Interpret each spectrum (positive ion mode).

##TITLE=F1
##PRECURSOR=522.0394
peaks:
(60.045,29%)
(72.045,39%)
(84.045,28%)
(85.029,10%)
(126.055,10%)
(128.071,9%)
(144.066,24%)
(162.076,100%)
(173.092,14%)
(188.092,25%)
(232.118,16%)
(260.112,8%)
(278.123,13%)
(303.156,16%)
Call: Low-mass fragments fit 173.092 C7H13N2O3+, 144.066 C6H10NO3+, 128.071 C6H10NO2+, 126.055 C6H8NO2+, 85.029 C4H5O2+, 84.045 C4H6NO+, 72.045 C3H6NO+. Possible markers: 84.045 (glutamate or glutamine fragment). tR 811 s.

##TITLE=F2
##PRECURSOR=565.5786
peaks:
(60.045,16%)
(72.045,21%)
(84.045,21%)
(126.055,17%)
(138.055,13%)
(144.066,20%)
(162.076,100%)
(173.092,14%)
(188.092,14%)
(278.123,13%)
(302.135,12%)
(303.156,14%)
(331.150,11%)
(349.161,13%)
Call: Low-mass fragments fit 173.092 C7H13N2O3+, 144.066 C6H10NO3+, 138.055 C7H8NO2+, 126.055 C6H8NO2+, 84.045 C4H6NO+, 72.045 C3H6NO+. Possible markers: 84.045 (glutamate or glutamine fragment). tR 813 s.

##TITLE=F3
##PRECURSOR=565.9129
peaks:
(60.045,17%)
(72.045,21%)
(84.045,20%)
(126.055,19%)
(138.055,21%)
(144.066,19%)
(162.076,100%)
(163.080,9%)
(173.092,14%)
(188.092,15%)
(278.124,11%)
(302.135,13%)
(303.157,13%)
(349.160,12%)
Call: Low-mass fragments fit 173.092 C7H13N2O3+, 144.066 C6H10NO3+, 138.055 C7H8NO2+, 126.055 C6H8NO2+, 84.045 C4H6NO+, 72.045 C3H6NO+. Possible markers: 84.045 (glutamate or glutamine fragment). tR 814 s.

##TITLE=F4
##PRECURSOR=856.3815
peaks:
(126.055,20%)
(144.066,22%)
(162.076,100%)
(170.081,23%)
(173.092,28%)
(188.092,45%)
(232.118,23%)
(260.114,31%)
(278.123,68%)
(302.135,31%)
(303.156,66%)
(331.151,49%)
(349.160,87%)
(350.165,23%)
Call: Low-mass fragments fit 173.092 C7H13N2O3+, 170.081 C8H12NO3+, 144.066 C6H10NO3+, 126.055 C6H8NO2+. tR 821 s.

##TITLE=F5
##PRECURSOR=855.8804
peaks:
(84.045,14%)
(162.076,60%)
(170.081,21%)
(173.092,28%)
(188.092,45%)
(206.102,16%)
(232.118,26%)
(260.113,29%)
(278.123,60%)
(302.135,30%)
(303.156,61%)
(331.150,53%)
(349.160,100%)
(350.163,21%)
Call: Low-mass fragments fit 173.092 C7H13N2O3+, 170.081 C8H12NO3+, 84.045 C4H6NO+. tR 822 s.

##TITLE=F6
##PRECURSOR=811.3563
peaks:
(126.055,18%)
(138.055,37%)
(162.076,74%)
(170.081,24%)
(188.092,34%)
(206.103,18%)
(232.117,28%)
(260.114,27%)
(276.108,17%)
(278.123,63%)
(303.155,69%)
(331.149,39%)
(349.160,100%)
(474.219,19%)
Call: Low-mass fragments fit 138.055 C7H8NO2+, 126.055 C6H8NO2+. tR 878 s.

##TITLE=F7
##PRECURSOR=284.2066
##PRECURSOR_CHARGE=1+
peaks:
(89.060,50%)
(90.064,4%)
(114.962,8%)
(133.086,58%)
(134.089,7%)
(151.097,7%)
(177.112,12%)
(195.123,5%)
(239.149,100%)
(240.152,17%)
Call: Low-mass fragments fit 151.097 C6H15O4+. tR 878 s.

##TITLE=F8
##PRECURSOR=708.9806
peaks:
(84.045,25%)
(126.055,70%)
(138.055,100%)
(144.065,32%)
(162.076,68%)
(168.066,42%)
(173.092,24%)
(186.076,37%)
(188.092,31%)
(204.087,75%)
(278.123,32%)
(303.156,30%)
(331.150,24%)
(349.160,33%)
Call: Low-mass fragments fit 173.092 C7H13N2O3+, 168.066 C8H10NO3+, 144.065 C6H10NO3+, 138.055 C7H8NO2+, 126.055 C6H8NO2+, 84.045 C4H6NO+. Possible markers: 84.045 (glutamate or glutamine fragment). tR 879 s.

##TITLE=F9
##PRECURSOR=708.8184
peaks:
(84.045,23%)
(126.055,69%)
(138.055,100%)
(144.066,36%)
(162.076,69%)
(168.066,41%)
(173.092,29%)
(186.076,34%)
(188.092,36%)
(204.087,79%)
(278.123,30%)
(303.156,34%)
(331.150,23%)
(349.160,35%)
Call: Low-mass fragments fit 173.092 C7H13N2O3+, 168.066 C8H10NO3+, 144.066 C6H10NO3+, 138.055 C7H8NO2+, 126.055 C6H8NO2+, 84.045 C4H6NO+. Possible markers: 84.045 (glutamate or glutamine fragment). tR 879 s.

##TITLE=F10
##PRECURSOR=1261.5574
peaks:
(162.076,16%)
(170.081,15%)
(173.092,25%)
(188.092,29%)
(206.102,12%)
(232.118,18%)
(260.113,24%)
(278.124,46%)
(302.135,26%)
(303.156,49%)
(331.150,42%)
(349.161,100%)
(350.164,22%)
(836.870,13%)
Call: Low-mass fragments fit 173.092 C7H13N2O3+, 170.081 C8H12NO3+. tR 905 s.

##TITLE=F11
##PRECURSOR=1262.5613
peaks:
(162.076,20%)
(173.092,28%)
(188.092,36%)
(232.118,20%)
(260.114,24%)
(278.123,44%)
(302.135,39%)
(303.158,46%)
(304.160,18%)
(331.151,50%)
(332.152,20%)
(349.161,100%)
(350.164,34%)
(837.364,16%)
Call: Low-mass fragments fit 173.092 C7H13N2O3+. tR 907 s.

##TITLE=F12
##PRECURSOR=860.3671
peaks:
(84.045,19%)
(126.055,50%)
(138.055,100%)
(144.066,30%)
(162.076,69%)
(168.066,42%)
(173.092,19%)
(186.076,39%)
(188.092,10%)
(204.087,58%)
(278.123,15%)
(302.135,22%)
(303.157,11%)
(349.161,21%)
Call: Low-mass fragments fit 173.092 C7H13N2O3+, 168.066 C8H10NO3+, 144.066 C6H10NO3+, 138.055 C7H8NO2+, 126.055 C6H8NO2+, 84.045 C4H6NO+. Possible markers: 84.045 (glutamate or glutamine fragment). tR 1026 s.

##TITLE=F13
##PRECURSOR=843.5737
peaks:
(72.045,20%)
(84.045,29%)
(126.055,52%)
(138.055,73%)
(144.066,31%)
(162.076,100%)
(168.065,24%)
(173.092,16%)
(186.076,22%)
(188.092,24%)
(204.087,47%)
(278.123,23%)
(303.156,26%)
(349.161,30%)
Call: Low-mass fragments fit 173.092 C7H13N2O3+, 168.065 C8H10NO3+, 144.066 C6H10NO3+, 138.055 C7H8NO2+, 126.055 C6H8NO2+, 84.045 C4H6NO+, 72.045 C3H6NO+. Possible markers: 84.045 (glutamate or glutamine fragment). tR 1027 s.

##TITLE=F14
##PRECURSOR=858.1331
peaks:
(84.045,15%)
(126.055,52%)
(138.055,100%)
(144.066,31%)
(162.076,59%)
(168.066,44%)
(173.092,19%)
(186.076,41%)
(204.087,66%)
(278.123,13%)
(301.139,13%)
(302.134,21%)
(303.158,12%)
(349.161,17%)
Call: Low-mass fragments fit 173.092 C7H13N2O3+, 168.066 C8H10NO3+, 144.066 C6H10NO3+, 138.055 C7H8NO2+, 126.055 C6H8NO2+, 84.045 C4H6NO+. Possible markers: 84.045 (glutamate or glutamine fragment). tR 1027 s.

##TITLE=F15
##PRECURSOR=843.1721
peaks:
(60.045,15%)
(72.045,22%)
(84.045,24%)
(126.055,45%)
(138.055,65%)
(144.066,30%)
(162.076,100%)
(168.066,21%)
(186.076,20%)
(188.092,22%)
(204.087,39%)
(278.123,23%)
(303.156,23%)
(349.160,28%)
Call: Low-mass fragments fit 168.066 C8H10NO3+, 144.066 C6H10NO3+, 138.055 C7H8NO2+, 126.055 C6H8NO2+, 84.045 C4H6NO+, 72.045 C3H6NO+. Possible markers: 84.045 (glutamate or glutamine fragment). tR 1027 s.

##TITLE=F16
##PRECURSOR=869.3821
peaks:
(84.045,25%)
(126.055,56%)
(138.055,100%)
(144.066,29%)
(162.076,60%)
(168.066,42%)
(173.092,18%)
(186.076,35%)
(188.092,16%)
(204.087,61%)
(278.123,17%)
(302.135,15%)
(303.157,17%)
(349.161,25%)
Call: Low-mass fragments fit 173.092 C7H13N2O3+, 168.066 C8H10NO3+, 144.066 C6H10NO3+, 138.055 C7H8NO2+, 126.055 C6H8NO2+, 84.045 C4H6NO+. Possible markers: 84.045 (glutamate or glutamine fragment). tR 1027 s.

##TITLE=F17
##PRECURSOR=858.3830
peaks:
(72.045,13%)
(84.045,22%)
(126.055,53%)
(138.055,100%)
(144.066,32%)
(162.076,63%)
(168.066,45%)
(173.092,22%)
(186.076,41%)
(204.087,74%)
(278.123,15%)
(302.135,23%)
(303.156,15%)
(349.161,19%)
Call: Low-mass fragments fit 173.092 C7H13N2O3+, 168.066 C8H10NO3+, 144.066 C6H10NO3+, 138.055 C7H8NO2+, 126.055 C6H8NO2+, 84.045 C4H6NO+, 72.045 C3H6NO+. Possible markers: 84.045 (glutamate or glutamine fragment). tR 1028 s.

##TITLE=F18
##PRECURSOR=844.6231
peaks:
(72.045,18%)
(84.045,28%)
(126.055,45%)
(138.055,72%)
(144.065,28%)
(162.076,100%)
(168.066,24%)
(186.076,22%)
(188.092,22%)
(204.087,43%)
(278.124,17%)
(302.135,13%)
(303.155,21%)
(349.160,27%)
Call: Low-mass fragments fit 168.066 C8H10NO3+, 144.065 C6H10NO3+, 138.055 C7H8NO2+, 126.055 C6H8NO2+, 84.045 C4H6NO+, 72.045 C3H6NO+. Possible markers: 84.045 (glutamate or glutamine fragment). tR 1028 s.

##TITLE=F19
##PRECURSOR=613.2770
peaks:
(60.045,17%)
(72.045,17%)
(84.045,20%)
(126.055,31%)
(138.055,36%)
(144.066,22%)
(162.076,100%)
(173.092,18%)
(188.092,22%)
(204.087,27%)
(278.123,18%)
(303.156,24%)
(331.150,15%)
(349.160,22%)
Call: Low-mass fragments fit 173.092 C7H13N2O3+, 144.066 C6H10NO3+, 138.055 C7H8NO2+, 126.055 C6H8NO2+, 84.045 C4H6NO+, 72.045 C3H6NO+. Possible markers: 84.045 (glutamate or glutamine fragment). tR 1033 s.

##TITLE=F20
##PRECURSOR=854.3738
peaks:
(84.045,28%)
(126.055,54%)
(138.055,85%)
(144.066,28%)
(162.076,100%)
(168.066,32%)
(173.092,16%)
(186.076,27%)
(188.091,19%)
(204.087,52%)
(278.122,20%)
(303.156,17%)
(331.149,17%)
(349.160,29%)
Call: Low-mass fragments fit 173.092 C7H13N2O3+, 168.066 C8H10NO3+, 144.066 C6H10NO3+, 138.055 C7H8NO2+, 126.055 C6H8NO2+, 84.045 C4H6NO+. Possible markers: 84.045 (glutamate or glutamine fragment). tR 1037 s.

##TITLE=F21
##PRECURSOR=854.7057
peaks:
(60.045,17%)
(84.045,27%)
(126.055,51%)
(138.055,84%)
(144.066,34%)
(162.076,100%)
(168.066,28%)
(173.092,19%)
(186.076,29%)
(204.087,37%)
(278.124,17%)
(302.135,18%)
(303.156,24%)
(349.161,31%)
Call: Low-mass fragments fit 173.092 C7H13N2O3+, 168.066 C8H10NO3+, 144.066 C6H10NO3+, 138.055 C7H8NO2+, 126.055 C6H8NO2+, 84.045 C4H6NO+, 60.045 C2H6NO+. Possible markers: 84.045 (glutamate or glutamine fragment). tR 1039 s.

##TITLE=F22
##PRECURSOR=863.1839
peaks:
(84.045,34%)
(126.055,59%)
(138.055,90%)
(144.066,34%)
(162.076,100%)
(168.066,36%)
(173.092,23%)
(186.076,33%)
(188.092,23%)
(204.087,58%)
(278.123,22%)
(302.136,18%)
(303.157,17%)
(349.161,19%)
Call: Low-mass fragments fit 173.092 C7H13N2O3+, 168.066 C8H10NO3+, 144.066 C6H10NO3+, 138.055 C7H8NO2+, 126.055 C6H8NO2+, 84.045 C4H6NO+. Possible markers: 84.045 (glutamate or glutamine fragment). tR 1051 s.

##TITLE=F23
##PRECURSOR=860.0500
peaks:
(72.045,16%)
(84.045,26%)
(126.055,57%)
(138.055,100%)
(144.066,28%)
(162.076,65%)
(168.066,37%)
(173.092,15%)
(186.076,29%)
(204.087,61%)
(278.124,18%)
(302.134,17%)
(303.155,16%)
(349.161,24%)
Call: Low-mass fragments fit 173.092 C7H13N2O3+, 168.066 C8H10NO3+, 144.066 C6H10NO3+, 138.055 C7H8NO2+, 126.055 C6H8NO2+, 84.045 C4H6NO+, 72.045 C3H6NO+. Possible markers: 84.045 (glutamate or glutamine fragment). tR 1056 s.

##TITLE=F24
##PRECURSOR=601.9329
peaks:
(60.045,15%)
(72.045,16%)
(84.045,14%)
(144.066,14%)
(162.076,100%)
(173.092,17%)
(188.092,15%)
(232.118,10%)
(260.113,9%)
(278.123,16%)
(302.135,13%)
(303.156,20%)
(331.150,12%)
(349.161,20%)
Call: Low-mass fragments fit 173.092 C7H13N2O3+, 144.066 C6H10NO3+, 84.045 C4H6NO+, 72.045 C3H6NO+. tR 1061 s.

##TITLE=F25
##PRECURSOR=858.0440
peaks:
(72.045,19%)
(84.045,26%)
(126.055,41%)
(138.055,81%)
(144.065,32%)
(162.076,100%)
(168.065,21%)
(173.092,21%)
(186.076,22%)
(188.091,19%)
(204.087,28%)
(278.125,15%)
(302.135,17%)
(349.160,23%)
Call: Low-mass fragments fit 173.092 C7H13N2O3+, 144.065 C6H10NO3+, 138.055 C7H8NO2+, 126.055 C6H8NO2+, 84.045 C4H6NO+, 72.045 C3H6NO+. Possible markers: 84.045 (glutamate or glutamine fragment). tR 1080 s.

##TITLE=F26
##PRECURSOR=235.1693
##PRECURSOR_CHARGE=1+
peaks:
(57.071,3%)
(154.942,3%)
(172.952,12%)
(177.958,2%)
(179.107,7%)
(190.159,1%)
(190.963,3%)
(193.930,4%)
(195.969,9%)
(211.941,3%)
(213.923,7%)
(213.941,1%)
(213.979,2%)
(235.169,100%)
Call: Not annotated. tR 1083 s.

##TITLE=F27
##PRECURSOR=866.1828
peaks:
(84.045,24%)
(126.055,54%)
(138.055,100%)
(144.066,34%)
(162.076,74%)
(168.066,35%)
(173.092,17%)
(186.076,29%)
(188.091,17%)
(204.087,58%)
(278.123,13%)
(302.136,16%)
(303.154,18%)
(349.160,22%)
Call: Low-mass fragments fit 173.092 C7H13N2O3+, 168.066 C8H10NO3+, 144.066 C6H10NO3+, 138.055 C7H8NO2+, 126.055 C6H8NO2+, 84.045 C4H6NO+. Possible markers: 84.045 (glutamate or glutamine fragment). tR 1084 s.

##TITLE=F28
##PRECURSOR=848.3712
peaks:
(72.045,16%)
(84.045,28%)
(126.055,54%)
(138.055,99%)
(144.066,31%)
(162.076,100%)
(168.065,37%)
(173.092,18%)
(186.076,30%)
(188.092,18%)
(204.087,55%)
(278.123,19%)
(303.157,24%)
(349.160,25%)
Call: Ion formula probably C32H58N5O21+. tR 1084 s.
Peak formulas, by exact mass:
  204.087 C8H14NO5+
  188.092 C8H14NO4+
  186.076 C8H12NO4+
  173.092 C7H13N2O3+
  168.065 C8H10NO3+
  162.076 C6H12NO4+
  144.066 C6H10NO3+
  138.055 C7H8NO2+
  126.055 C6H8NO2+
  84.045 C4H6NO+
  72.045 C3H6NO+

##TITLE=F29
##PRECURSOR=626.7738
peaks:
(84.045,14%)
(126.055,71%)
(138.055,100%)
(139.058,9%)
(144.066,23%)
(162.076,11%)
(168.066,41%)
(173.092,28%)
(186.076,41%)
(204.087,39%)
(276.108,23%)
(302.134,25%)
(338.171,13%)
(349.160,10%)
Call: Low-mass fragments fit 173.092 C7H13N2O3+, 168.066 C8H10NO3+, 144.066 C6H10NO3+, 138.055 C7H8NO2+, 126.055 C6H8NO2+, 84.045 C4H6NO+. tR 1102 s.

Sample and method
Organism or sample type: Clostridium difficile
MS platform: UHPLC dionex 3000- qExactive Focus
Preparation in this study: Peptidoglycan extracted from exponential cultures, digested with mutanolysin, reduced with sodium borohydride, analysed by UHPLC Dionex 3000 with Q Exactive Focus in 0.1% formic acid.
Study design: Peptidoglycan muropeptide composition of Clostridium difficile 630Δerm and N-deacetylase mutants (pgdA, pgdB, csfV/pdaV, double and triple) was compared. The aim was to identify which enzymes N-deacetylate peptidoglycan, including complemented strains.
Run details: medium: sporulation medium; time: 6 h exponential growth; strain: 630Δerm; material: peptidoglycan muropeptides from vegetative cells
Data set: 2020 LCMS CdifficilePGs deacetylation
MassIVE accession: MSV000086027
